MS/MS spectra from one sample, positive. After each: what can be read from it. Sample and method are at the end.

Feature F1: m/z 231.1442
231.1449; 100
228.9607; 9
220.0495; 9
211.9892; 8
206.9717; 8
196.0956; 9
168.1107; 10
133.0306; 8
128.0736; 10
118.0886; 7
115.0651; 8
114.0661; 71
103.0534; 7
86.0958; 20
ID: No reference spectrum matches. Formula: undetermined. Fragments with one fitting formula: 86.0958 C5H12N+. tR 0.8 min.

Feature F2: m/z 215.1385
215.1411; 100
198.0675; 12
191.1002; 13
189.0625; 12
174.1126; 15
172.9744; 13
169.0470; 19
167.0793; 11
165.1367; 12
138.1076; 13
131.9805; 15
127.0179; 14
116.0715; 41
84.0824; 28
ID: Best ion formula, uncertain: C10H19N2O3+. Another ion of the same compound would help confirm this. tR 0.9 min.

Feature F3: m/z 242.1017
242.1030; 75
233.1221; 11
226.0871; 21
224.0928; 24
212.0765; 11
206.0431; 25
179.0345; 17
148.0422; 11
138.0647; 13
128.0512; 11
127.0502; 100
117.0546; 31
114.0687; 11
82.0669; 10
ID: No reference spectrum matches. Formula: undetermined. Precursor loses H2O to 224.0928. Fragments with one fitting formula: 117.0546 C5H9O3+. tR 0.8 min.

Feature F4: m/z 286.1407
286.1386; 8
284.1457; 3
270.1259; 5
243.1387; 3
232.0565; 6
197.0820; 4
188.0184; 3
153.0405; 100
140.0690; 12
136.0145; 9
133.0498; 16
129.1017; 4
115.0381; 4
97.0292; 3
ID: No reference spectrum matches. Formula candidates: C10H25NO6P+ 0.18. tR 0.8 min.

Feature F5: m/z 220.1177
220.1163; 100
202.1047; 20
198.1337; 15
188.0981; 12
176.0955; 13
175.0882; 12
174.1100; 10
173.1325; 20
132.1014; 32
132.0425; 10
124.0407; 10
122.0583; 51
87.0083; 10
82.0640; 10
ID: Best ion formula, uncertain: C9H18NO5+. tR 0.8 min.

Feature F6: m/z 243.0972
243.0940; 10
225.0993; 12
224.0929; 44
208.1186; 9
206.0442; 8
198.1134; 12
196.0837; 11
180.1049; 9
176.0873; 8
162.1102; 9
141.0493; 8
128.0467; 10
127.0508; 100 (C5H7N2O2+)
83.0630; 9
ID: Best ion formula, uncertain: C10H15N2O5+. tR 0.8 min.

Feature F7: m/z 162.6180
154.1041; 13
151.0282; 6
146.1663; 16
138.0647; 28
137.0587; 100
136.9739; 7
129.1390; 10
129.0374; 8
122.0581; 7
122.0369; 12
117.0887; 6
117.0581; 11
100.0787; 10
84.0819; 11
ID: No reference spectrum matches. Formula: undetermined. tR 0.9 min.

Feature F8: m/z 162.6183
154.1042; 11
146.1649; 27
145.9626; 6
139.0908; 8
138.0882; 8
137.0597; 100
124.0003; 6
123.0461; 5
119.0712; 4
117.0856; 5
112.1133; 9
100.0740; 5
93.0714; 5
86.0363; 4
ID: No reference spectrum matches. Formula: undetermined. tR 0.9 min.

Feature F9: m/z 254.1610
254.1605; 100 (C11H20N5O2+ precursor)
244.1395; 3
236.0632; 5
197.0904; 6
196.1186; 4
195.1133; 36 (C10H15N2O2+ (loss of CH5N3))
194.1277; 4 (C10H16N3O+ (loss of CH4N2O))
190.0619; 4
176.1114; 3
167.1183; 8 (C9H15N2O+ (loss of C2H5N3O))
166.0858; 4 (C9H12NO2+ (loss of C2H8N4))
137.0457; 31 (C5H5N4O+)
125.0717; 4 (C6H9N2O+)
120.0802; 5 (C8H10N+)
ID: Best ion formula, uncertain: C11H20N5O2+. The call may need more than this one scan. tR 0.8 min.
Structure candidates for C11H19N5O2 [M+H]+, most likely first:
  Verpacamide A, NC(N)=NCCCC1NC(=O)C2CCCN2C1=O 0.30
  other 0.70

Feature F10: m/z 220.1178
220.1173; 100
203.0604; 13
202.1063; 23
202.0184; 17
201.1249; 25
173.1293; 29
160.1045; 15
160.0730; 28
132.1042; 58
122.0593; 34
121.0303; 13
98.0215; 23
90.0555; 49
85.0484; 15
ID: C9H18NO5+; most likely C9H17NO5 as [M+H]+. No structure assigned. tR 0.9 min.

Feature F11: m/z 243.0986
243.0979; 11 (C10H15N2O5+ precursor)
230.0223; 12
225.1017; 11
224.0909; 52
197.1205; 10
196.0662; 9
178.0618; 9
165.0555; 15 (C9H9O3+ (loss of CH6N2O2))
160.1034; 15
157.0951; 9
132.0668; 9 (C5H10NO3+)
127.0498; 100 (C5H7N2O2+)
124.0380; 13 (C6H6NO2+)
117.0545; 10 (C5H9O3+)
ID: Best ion formula, uncertain: C10H15N2O5+. tR 0.9 min.
Structure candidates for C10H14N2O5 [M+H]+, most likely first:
  Thymidine, Cc1cn(C2CC(O)C(CO)O2)c(=O)[nH]c1=O 0.21
  other 0.79

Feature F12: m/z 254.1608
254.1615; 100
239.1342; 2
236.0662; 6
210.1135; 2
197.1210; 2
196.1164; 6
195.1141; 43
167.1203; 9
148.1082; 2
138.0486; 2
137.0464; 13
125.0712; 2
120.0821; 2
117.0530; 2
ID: Best ion formula, uncertain: C10H24NO6+. The call may need more than this one scan. tR 0.8 min.

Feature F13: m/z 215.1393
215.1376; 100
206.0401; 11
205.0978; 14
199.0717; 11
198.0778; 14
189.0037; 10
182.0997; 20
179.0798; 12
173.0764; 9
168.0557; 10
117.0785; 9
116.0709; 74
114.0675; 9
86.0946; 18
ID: Best ion formula, uncertain: C10H19N2O3+. Another ion of the same compound would help confirm this. tR 0.8 min.

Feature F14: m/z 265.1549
263.1424; 16
247.0260; 13
246.1373; 17
246.1205; 14
168.0751; 10
167.0911; 11
166.0869; 100 (C9H12NO2+ (loss of C5H9NO))
127.0828; 11
120.0802; 48 (C8H10N+)
120.0450; 30 (C7H6NO+)
114.0672; 10
100.0740; 35
86.0970; 14 (C5H12N+)
84.0813; 10 (C5H10N+)
ID: C14H21N2O3+; most likely C14H20N2O3 as [M+H]+. No structure assigned. Class: Carboxylic acids and derivatives. tR 0.8 min.
Structure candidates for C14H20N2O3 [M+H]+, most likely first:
  2-(5-aminopentanoylamino)-3-phenylpropanoic acid, NCCCCC(=O)NC(Cc1ccccc1)C(=O)O 0.32
  other 0.68

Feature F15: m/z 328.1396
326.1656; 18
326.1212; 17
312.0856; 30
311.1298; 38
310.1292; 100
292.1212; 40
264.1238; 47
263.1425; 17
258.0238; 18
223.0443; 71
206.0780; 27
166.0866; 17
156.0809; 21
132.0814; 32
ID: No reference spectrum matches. Formula: undetermined. Precursor loses H2O to 310.1292, CH2O2 + H2O to 264.1238, C6H10O5 to 166.0866. Fragments with one fitting formula: 156.0809 C11H10N+, 132.0814 C9H10N+. tR 0.8 min.

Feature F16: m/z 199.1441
191.1121; 5
183.1085; 8
182.0833; 7
181.1113; 6
180.0687; 9
176.9702; 6
176.0908; 13
156.1397; 6 (C9H18NO+ (loss of HNCO))
152.0590; 11
140.0800; 6
110.0626; 7
101.0769; 11
100.0750; 100 (C5H10NO+ (loss of C5H9NO))
86.0614; 6 (C4H8NO+)
ID: Best ion formula, uncertain: C10H19N2O2+. tR 0.7 min.

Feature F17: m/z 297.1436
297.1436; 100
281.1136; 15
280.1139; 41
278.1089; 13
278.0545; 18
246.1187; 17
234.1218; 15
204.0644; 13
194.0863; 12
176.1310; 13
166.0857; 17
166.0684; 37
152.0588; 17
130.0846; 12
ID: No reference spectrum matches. Formula: undetermined. tR 0.9 min.

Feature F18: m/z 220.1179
220.1187; 85 (C9H18NO5+ precursor)
202.0817; 11
174.1115; 12 (C8H16NO3+ (loss of CH2O2))
160.0685; 13
144.0607; 10
132.0953; 28
122.0586; 100
111.0441; 15 (C6H7O2+)
107.0506; 16
105.0640; 10
103.0403; 12 (C4H7O3+)
95.0496; 11 (C6H7O+)
90.0551; 24 (C3H8NO2+)
84.0802; 14 (C5H10N+)
ID: Best ion formula, uncertain: C9H18NO5+. tR 0.8 min.
Structure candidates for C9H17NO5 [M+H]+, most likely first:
  pantothenic acid, CC(C)(CO)C(O)C(=O)NCCC(=O)O 0.10
  other 0.90

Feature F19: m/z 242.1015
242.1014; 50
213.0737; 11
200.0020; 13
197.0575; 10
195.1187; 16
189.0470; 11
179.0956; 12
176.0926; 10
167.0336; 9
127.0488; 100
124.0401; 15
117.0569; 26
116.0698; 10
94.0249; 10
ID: Best ion formula, uncertain: C9H17NNaO5+. Another ion of the same compound would help confirm this. tR 0.9 min.

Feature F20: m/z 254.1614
254.1613; 100 (C10H24NO6+ precursor)
237.1443; 5
236.0643; 7
196.1109; 6
195.1133; 37
167.1171; 12
138.0477; 7
137.0450; 100 (C4H9O5+)
125.0722; 5
121.0538; 11
120.0800; 4
116.0724; 3
ID: Best ion formula, uncertain: C10H24NO6+. The call may need more than this one scan. tR 0.7 min.

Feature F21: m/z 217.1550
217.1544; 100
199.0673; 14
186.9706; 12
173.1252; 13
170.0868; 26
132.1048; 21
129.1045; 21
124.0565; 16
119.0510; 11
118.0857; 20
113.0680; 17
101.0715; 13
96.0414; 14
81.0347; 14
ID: Best ion formula, uncertain: C10H21N2O3+. This scan alone may not settle the call. tR 0.8 min.

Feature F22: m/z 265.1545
255.0401; 6
246.1356; 5
191.0317; 5
176.0925; 7
167.0912; 13
166.0868; 100 (C9H12NO2+ (loss of C5H9NO))
166.0586; 7
157.0759; 5
150.0765; 9
123.0435; 8 (C7H7O2+)
121.0847; 17 (C5H13O3+)
120.0811; 27 (C8H10N+)
120.0458; 22 (C7H6NO+)
84.0444; 5 (C4H6NO+)
ID: C14H21N2O3+; most likely C14H20N2O3 as [M+H]+. No structure assigned. Class: Carboxylic acids and derivatives. tR 0.8 min.
Structure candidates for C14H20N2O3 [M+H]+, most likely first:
  2-(5-aminopentanoylamino)-3-phenylpropanoic acid, NCCCCC(=O)NC(Cc1ccccc1)C(=O)O 0.29
  2-(4-aminopentanoylamino)-3-phenylpropanoic acid, CC(N)CCC(=O)NC(Cc1ccccc1)C(=O)O 0.03
  other 0.68

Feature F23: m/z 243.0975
224.0915; 7
185.0517; 6
184.0442; 6
166.0692; 7
165.1000; 6
128.0526; 6
127.0497; 100 (C5H7N2O2+)
124.0626; 6
123.0445; 5 (C7H7O2+)
117.0542; 23 (C5H9O3+)
108.0452; 5 (C6H6NO+)
95.0497; 7 (C6H7O+)
88.0392; 4 (C3H6NO2+)
82.0289; 5 (C4H4NO+)
ID: C10H15N2O5+; most likely C10H14N2O5 as [M+H]+. No structure assigned. tR 0.9 min.
Structure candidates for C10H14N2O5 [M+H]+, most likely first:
  Thymidine, Cc1cn(C2CC(O)C(CO)O2)c(=O)[nH]c1=O 0.25
  other 0.75

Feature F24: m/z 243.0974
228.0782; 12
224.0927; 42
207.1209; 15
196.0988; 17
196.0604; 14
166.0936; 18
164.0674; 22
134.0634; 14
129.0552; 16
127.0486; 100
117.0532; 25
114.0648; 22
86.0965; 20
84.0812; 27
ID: Best ion formula, uncertain: C10H15N2O5+. tR 0.8 min.

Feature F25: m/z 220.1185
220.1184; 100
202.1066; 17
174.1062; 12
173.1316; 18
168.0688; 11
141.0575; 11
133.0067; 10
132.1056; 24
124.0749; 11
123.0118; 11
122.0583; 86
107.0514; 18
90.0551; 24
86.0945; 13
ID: Tentatively pantothenic acid, CC(C)(CO)C(O)C(=O)NCCC(=O)O (C9H17NO5, [M+H]+). tR 0.8 min.

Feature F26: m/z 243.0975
227.1028; 12
225.1273; 8
224.0965; 20
220.1189; 10
216.0401; 9
166.0902; 8
164.0672; 11
161.1120; 10
153.0544; 8 (C8H9O3+ (loss of C2H6N2O2))
148.0778; 8
137.0219; 8
128.0520; 13
127.0498; 100 (C5H7N2O2+)
81.0329; 15 (C5H5O+)
ID: Best ion formula, uncertain: C10H15N2O5+. tR 0.8 min.

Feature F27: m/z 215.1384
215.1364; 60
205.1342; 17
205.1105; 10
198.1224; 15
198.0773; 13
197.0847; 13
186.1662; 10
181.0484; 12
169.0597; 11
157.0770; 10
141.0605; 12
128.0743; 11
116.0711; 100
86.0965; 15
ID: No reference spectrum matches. Formula: undetermined. Precursor loses C5H7NO3 to 86.0965. Fragments with one fitting formula: 116.0711 C5H10NO2+, 86.0965 C5H12N+. tR 0.7 min.

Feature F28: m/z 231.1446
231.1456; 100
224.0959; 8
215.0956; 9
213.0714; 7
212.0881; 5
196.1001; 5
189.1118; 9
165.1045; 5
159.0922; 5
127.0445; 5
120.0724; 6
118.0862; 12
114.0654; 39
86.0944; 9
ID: Best ion formula, uncertain: C9H19N4O3+. The call may need more than this one scan. tR 0.9 min.

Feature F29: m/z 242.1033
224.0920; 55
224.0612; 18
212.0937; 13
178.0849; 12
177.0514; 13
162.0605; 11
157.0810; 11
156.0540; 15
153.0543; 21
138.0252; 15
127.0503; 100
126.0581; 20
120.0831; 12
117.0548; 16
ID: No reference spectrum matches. Formula: undetermined. Precursor loses H2O to 224.0920, CH2O to 212.0937. Fragments with one fitting formula: 117.0548 C5H9O3+. tR 0.8 min.

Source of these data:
Source: Mus musculus
Mass spectrometer: maXis
Material: cecum
Treatment: Streptococcus with PIC
Title: CalTech murine model autism study
Tags: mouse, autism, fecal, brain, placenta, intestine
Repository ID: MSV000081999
